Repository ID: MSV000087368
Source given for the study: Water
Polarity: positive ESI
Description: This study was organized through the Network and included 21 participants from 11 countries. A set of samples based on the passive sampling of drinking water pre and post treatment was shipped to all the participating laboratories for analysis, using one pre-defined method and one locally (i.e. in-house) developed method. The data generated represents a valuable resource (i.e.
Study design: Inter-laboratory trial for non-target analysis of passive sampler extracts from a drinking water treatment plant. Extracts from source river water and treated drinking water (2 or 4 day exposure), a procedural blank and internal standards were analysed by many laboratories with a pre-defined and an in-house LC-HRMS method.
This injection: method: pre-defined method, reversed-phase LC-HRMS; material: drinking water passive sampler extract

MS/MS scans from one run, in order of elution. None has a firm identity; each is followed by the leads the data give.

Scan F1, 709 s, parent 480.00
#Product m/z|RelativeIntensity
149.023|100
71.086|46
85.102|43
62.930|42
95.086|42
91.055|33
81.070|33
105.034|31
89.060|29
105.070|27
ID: Unassigned.

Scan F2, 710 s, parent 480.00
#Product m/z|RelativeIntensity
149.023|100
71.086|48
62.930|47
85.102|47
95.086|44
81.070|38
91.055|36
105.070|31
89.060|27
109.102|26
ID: Fragments with one fitting formula: 109.102 C8H13+, 105.070 C8H9+, 91.055 C7H7+.

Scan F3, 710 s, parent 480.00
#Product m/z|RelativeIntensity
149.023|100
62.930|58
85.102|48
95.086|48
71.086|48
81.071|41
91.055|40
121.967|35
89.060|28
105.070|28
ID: Unknown.

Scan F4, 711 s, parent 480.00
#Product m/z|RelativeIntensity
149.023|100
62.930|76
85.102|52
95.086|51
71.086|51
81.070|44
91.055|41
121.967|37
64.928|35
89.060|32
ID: Not annotated.

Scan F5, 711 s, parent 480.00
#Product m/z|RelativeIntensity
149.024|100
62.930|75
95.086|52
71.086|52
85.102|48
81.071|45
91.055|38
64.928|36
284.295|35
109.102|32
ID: Fragments with one fitting formula: 109.102 C8H13+.

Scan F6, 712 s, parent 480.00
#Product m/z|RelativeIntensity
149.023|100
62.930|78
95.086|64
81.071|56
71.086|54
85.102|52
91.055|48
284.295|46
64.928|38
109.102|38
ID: Fragments with one fitting formula: 109.102 C8H13+, 91.055 C7H7+.

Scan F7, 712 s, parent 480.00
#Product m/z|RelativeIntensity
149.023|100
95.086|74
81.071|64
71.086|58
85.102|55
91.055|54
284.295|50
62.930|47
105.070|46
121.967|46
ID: Fragments with one fitting formula: 91.055 C7H7+.

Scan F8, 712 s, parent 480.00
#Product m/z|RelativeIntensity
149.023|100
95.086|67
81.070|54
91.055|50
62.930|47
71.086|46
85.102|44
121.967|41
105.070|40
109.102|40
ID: Fragments with one fitting formula: 109.102 C8H13+, 91.055 C7H7+.

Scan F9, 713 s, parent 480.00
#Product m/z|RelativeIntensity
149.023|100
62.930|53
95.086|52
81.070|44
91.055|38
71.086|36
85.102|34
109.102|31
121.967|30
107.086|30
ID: Fragments with one fitting formula: 109.102 C8H13+, 107.086 C8H11+, 91.055 C7H7+.

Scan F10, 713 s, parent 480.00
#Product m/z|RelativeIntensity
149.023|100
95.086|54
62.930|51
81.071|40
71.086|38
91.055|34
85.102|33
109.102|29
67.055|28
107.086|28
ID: Fragments with one fitting formula: 109.102 C8H13+, 107.086 C8H11+.

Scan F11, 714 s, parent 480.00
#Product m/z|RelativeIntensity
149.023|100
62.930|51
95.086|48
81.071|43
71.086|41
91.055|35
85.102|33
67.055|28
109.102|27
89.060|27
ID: Fragments with one fitting formula: 109.102 C8H13+.

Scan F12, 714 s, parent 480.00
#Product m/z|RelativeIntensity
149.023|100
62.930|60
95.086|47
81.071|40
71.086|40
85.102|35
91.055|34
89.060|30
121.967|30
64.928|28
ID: No confident match or formula.

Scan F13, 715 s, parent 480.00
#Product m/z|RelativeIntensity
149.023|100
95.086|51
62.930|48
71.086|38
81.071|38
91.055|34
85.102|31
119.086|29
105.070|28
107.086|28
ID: Fragments with one fitting formula: 119.086 C9H11+, 107.086 C8H11+, 91.055 C7H7+.

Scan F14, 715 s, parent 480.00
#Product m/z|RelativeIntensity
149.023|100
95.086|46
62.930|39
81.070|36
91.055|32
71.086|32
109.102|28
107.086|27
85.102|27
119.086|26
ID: Fragments with one fitting formula: 119.086 C9H11+, 109.102 C8H13+, 107.086 C8H11+, 91.055 C7H7+.

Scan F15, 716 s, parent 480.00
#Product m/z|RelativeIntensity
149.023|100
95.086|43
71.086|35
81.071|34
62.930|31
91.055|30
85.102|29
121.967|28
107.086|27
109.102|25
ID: Fragments with one fitting formula: 109.102 C8H13+, 107.086 C8H11+, 91.055 C7H7+.

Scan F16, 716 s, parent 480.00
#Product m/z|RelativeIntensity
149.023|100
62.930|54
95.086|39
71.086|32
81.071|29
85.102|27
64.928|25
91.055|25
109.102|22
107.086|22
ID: Fragments with one fitting formula: 109.102 C8H13+, 107.086 C8H11+, 91.055 C7H7+.

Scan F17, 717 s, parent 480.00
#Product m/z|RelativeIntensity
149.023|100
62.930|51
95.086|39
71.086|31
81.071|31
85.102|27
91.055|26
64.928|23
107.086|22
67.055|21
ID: Fragments with one fitting formula: 107.086 C8H11+.

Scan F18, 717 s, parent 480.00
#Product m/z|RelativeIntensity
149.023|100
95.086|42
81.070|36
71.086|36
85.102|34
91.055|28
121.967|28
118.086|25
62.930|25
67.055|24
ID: Fragments with one fitting formula: 118.086 C5H12NO2+.

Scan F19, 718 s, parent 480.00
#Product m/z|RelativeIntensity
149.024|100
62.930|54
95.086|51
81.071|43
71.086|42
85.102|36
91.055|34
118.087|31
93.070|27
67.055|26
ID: Fragments with one fitting formula: 118.087 C5H12NO2+.

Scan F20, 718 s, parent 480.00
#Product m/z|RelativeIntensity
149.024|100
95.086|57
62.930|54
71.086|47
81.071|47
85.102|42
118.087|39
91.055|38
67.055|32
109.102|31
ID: Fragments with one fitting formula: 118.087 C5H12NO2+, 109.102 C8H13+.

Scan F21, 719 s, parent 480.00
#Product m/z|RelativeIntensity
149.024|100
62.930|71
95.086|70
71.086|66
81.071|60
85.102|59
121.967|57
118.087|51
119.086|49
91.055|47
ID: Fragments with one fitting formula: 119.086 C9H11+, 118.087 C5H12NO2+.

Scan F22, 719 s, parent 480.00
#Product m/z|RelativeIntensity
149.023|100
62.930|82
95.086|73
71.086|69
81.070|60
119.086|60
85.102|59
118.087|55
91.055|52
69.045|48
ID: Fragments with one fitting formula: 119.086 C9H11+, 118.087 C5H12NO2+, 91.055 C7H7+.

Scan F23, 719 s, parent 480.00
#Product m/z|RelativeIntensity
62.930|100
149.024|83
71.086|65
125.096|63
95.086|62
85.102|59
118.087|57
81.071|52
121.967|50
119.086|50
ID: Fragments with one fitting formula: 125.096 C8H13O+, 119.086 C9H11+, 118.087 C5H12NO2+.

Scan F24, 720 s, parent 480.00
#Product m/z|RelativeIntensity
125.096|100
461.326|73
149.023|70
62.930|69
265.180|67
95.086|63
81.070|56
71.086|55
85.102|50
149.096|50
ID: Fragments with one fitting formula: 149.096 C10H13O+, 125.096 C8H13O+.

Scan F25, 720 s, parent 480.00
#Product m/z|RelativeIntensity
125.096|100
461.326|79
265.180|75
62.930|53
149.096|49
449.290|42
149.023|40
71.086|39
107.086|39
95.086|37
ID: Fragments with one fitting formula: 149.096 C10H13O+, 125.096 C8H13O+, 107.086 C8H11+, 95.086 C7H11+.

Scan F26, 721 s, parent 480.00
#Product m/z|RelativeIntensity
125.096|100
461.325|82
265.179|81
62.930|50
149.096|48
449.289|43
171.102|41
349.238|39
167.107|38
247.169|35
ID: Fragments with one fitting formula: 171.102 C9H15O3+, 149.096 C10H13O+, 125.096 C8H13O+.

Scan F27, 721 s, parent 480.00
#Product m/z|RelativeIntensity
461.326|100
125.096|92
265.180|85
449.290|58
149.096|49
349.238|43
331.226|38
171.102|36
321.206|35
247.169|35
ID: Fragments with one fitting formula: 171.102 C9H15O3+, 149.096 C10H13O+, 125.096 C8H13O+.

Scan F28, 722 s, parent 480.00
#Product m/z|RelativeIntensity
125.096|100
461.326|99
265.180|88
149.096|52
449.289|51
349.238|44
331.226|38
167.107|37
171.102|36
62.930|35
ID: Fragments with one fitting formula: 171.102 C9H15O3+, 149.096 C10H13O+, 125.096 C8H13O+.

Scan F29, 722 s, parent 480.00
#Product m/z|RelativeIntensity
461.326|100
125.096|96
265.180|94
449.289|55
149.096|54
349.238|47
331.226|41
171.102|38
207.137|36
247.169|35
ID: Fragments with one fitting formula: 171.102 C9H15O3+, 149.096 C10H13O+, 125.096 C8H13O+.

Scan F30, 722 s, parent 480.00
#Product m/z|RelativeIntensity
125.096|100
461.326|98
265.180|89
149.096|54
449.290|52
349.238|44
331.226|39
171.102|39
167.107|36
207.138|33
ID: Fragments with one fitting formula: 171.102 C9H15O3+, 149.096 C10H13O+, 125.096 C8H13O+.

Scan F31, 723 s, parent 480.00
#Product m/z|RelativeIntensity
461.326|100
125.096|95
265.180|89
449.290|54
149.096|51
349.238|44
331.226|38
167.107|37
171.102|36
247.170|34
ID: Fragments with one fitting formula: 171.102 C9H15O3+, 149.096 C10H13O+, 125.096 C8H13O+.

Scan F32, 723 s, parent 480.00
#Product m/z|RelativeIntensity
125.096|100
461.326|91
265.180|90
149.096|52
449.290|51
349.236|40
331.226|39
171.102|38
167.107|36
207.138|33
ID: Fragments with one fitting formula: 171.102 C9H15O3+, 167.107 C10H15O2+, 149.096 C10H13O+, 125.096 C8H13O+.

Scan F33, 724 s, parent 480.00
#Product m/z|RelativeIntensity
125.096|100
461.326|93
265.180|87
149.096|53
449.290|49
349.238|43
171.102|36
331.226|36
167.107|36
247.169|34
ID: Fragments with one fitting formula: 171.102 C9H15O3+, 149.096 C10H13O+, 125.096 C8H13O+.

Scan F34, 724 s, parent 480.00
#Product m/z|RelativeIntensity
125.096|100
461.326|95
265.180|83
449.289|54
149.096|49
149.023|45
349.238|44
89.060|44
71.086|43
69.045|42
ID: Fragments with one fitting formula: 149.096 C10H13O+, 125.096 C8H13O+.
